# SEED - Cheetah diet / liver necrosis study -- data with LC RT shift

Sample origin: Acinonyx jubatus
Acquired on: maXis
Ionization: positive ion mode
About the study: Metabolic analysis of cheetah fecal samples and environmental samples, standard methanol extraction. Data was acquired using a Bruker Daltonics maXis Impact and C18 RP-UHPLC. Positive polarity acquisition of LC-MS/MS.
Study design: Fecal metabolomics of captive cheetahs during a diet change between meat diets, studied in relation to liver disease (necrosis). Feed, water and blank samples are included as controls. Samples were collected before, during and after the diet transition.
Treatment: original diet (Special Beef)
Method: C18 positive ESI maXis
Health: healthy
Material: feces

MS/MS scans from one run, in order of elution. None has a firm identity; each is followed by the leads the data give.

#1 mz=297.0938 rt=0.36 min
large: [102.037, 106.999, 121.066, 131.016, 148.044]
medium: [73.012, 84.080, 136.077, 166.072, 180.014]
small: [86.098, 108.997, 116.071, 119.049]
Tentatively Penicillamine disulfide, CC(C)(SSC(C)(C)C(N)C(=O)O)C(N)C(=O)O (C10H20N2O4S2, [M+H]+). Class: Carboxylic acids and derivatives. (p = 0.58).
Chance of each structure for C10H20N2O4S2 [M+H]+: Penicillamine disulfide, CC(C)(SSC(C)(C)C(N)C(=O)O)C(N)C(=O)O (58%) | other (42%)

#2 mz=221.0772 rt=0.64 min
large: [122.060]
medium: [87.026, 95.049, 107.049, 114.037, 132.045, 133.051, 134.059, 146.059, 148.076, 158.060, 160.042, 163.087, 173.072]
Small ions: 133.051 C6H5N4+, 107.049 C7H7O+.

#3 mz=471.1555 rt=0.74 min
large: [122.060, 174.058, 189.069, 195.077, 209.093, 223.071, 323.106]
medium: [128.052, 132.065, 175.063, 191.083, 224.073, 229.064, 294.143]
Small ions: 122.060 C7H8NO+.

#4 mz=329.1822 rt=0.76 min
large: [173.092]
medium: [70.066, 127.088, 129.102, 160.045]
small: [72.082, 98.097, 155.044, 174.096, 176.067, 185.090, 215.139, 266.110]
C14H25N4O5+; most likely C14H24N4O5 as [M+H]+. No structure assigned. A better scan would help confirm this. (p = 0.93).
Chance of each structure for C14H24N4O5 [M+H]+: CC(C)C(NC(=O)CNC(=O)C1CCCN1)C(=O)NCC(=O)O (in silico) (20%) | other (80%)

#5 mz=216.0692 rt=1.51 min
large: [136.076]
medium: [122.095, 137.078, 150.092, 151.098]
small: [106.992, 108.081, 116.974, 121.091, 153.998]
Ion formula probably C9H14NO3S+. This spectrum alone may not be enough to confirm it. (p = 0.76).
Chance of each structure for C9H13NO3S [M+H]+: (4-methoxy-3,5-dimethyl-2-pyridinyl)methanesulfinic acid, COc1c(C)cnc(CS(=O)O)c1C (10%) | other (90%)

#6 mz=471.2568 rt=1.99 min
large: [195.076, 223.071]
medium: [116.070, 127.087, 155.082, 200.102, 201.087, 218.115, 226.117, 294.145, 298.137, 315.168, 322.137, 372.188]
Ion formula probably C20H35N6O7+. This spectrum alone may not be enough to confirm it. (p = 0.66)

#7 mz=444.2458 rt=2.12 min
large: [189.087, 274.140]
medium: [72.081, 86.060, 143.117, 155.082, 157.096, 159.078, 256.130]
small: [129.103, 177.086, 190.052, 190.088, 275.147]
Ion formula probably C19H34N5O7+. (p = 0.50)

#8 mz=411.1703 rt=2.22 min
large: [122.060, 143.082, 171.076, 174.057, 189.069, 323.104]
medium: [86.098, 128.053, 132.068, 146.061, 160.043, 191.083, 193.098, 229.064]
Small ions: 143.082 C6H11N2O2+.

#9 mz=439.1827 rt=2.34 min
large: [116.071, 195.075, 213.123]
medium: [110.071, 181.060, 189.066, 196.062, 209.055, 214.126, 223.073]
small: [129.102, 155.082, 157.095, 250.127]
C19H27N4O8+; most likely C19H26N4O8 as [M+H]+. No structure assigned. A better scan would help confirm this. (p = 0.93).
Chance of each structure for C19H26N4O8 [M+H]+: NC(CCC(=O)O)C(=O)NC(CO)C(=O)NC(Cc1ccccc1)C(=O)NCC(=O)O (in silico) (20%) | other (80%)

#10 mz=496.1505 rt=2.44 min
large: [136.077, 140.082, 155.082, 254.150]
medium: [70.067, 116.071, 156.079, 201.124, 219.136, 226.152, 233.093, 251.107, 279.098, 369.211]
Small ions: 155.082 C7H11N2O2+, 140.082 C6H10N3O+, 116.071 C5H10NO2+.

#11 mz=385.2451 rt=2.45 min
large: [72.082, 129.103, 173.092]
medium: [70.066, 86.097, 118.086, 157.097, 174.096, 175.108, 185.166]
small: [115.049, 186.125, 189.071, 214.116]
Ion formula probably C18H33N4O5+. (p = 0.56).
Chance of each structure for C18H32N4O5 [M+H]+: CC(C)CC(NC(=O)C(N)C(C)C)C(=O)N1CCCC1C(=O)NCC(=O)O (7%) | CCC(C)C(NC(=O)C(N)C(C)C)C(=O)N1CCCC1C(=O)NCC(=O)O (in silico) (3%) | other (90%)

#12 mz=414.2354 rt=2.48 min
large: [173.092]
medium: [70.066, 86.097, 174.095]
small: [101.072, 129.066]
Ion formula probably C18H32N5O6+. (p = 0.72)

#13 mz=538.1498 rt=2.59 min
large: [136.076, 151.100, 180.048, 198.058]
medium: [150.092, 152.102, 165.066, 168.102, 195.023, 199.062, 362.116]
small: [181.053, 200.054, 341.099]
Ion formula probably C23H28N3O10S+. (p = 0.58)

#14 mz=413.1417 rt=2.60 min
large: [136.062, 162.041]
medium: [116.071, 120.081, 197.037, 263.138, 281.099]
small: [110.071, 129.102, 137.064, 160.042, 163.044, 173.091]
Likely N6-Threonylcarbamoyladenosine, CC(O)C(NC(=O)Nc1ncnc2c1ncn2C1OC(CO)C(O)C1O)C(=O)O (C15H20N6O8, [M+H]+). (p = 0.74).
Chance of each structure for C15H20N6O8 [M+H]+: N6-Threonylcarbamoyladenosine, CC(O)C(NC(=O)Nc1ncnc2c1ncn2C1OC(CO)C(O)C1O)C(=O)O (74%) | other (26%)

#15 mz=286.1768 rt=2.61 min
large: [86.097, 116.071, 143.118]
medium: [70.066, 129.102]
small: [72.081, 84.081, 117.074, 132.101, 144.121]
[M+H]+ of C13H23N3O4; a weak lead is Gly-Ile-Pro, CCC(C)C(NC(=O)CN)C(=O)N1CCCC1C(=O)O or something close to it. (p = 0.52).
Chance of each structure for C13H23N3O4 [M+H]+: Gly-Ile-Pro, CCC(C)C(NC(=O)CN)C(=O)N1CCCC1C(=O)O (42%) | Gly-Leu-Pro, CC(C)CC(NC(=O)CN)C(=O)N1CCCC1C(=O)O (7%) | other (51%)

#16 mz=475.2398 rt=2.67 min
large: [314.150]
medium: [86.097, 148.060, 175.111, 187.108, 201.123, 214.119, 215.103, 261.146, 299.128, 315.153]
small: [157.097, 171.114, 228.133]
Ion formula probably C20H35N4O9+. This spectrum alone may not be enough to confirm it. (p = 0.63)

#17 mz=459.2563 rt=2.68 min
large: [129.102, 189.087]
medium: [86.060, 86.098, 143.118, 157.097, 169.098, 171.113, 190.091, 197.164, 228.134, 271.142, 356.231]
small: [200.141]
Ion formula probably C19H35N6O7+. This spectrum alone may not be enough to confirm it. (p = 0.56)

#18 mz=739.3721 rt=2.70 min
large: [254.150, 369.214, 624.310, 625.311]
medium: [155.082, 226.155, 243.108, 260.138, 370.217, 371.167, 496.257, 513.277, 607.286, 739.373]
Small ions: 155.082 C7H11N2O2+.

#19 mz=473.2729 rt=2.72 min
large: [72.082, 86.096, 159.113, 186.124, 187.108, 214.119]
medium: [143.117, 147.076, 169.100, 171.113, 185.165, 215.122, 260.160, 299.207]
Ion formula probably C20H37N6O7+. A better scan would help confirm this. (p = 0.58)

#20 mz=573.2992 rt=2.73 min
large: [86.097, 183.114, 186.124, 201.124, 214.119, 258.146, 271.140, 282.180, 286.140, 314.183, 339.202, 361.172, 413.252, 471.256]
Ion formula probably C23H41N8O9+. This spectrum alone may not be enough to confirm it. (p = 0.60).
Chance of each structure for C23H40N8O9 [M+H]+: CC(NC(=O)CNC(=O)C1CC(O)CN1C(=O)C(CCC(N)=O)NC(=O)CN)C(=O)NC(CCCCN)C(=O)O (in silico) (10%) | other (90%)

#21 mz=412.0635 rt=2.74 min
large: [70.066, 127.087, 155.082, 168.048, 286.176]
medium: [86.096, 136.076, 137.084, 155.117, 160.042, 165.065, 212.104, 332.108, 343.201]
Neutral losses: SO3 to 332.108. Small ions: 155.082 C7H11N2O2+, 136.076 C8H10NO+, 127.087 C6H11N2O+, 86.096 C5H12N+. Possible markers: 136.076 (tyrosine immonium).

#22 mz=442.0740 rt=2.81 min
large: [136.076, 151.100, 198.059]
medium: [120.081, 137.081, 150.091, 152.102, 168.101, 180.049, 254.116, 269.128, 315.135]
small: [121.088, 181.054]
Small ions: 136.076 C8H10NO+, 120.081 C8H10N+. Possible markers: 136.076 (tyrosine immonium).

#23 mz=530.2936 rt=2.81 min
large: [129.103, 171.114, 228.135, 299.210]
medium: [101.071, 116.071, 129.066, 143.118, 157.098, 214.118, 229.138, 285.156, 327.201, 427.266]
Ion formula probably C22H40N7O8+. (p = 0.56)

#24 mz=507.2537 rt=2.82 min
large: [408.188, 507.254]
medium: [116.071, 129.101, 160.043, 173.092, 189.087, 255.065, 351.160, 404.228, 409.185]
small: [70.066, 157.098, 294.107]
Ion formula probably C21H36N6NaO7+. This ion alone may not settle the call. (p = 0.73)

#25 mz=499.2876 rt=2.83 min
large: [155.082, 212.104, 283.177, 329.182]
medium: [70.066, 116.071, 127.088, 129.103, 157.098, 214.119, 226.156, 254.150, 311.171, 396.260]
[M+H]+ of C22H38N6O7; a weak lead is CC(NC(=O)C(NC(=O)CNC(=O)C1CCCN1C(=O)C(N)C(C)C)C(C)C)C(=O)NCC(=O)O or something close to it. Class: Polypeptides. (p = 0.51)

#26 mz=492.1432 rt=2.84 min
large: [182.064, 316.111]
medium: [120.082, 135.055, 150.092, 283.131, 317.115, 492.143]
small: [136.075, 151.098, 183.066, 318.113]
Ion formula probably C22H26N3O8S+. (p = 0.70).
Chance of each structure for C22H25N3O8S [M+H]+: COc1c(C)cnc(CSc2nc3ccc(OC4OC(C(=O)O)C(O)C(O)C4O)cc3[nH]2)c1C (in silico) (17%) | other (83%)

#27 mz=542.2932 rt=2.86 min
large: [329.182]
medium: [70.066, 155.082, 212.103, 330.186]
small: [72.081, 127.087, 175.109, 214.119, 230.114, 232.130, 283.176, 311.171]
Small ions: 155.082 C7H11N2O2+, 127.087 C6H11N2O+, 70.066 C4H8N+.

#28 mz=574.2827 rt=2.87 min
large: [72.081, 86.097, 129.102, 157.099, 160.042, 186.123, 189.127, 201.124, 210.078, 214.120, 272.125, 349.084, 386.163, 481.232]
Small ions: 86.097 C5H12N+, 72.081 C4H10N+. Possible markers: 86.097 (leucine or isoleucine immonium).

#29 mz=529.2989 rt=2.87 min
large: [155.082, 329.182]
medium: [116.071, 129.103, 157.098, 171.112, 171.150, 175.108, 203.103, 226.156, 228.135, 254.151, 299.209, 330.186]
Small ions: 171.150 C9H19N2O+, 157.098 C7H13N2O2+, 116.071 C5H10NO2+.
